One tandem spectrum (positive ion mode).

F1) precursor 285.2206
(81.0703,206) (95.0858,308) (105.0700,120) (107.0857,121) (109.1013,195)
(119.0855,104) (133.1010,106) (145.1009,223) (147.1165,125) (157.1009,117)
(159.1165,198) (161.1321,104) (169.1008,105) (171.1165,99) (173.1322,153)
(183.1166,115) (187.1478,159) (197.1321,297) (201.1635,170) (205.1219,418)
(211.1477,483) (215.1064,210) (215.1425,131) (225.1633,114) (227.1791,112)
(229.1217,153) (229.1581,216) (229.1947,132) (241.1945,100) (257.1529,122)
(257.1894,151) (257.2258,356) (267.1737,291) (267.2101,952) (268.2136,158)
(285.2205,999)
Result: Low-mass fragments fit 173.1322 C13H17+, 171.1165 C13H15+, 169.1008 C13H13+, 161.1321 C12H17+, 159.1165 C12H15+, 157.1009 C12H13+, 147.1165 C11H15+, 145.1009 C11H13+, 133.1010 C10H13+, 119.0855 C9H11+, 109.1013 C8H13+, 107.0857 C8H11+, 105.0700 C8H9+, 95.0858 C7H11+. No confident formula. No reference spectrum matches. tR 52.8 min.

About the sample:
Species: Aspergillus wentii
Mass spectrometer: Q Exactive
Study: FAC-MS A terreus
MassIVE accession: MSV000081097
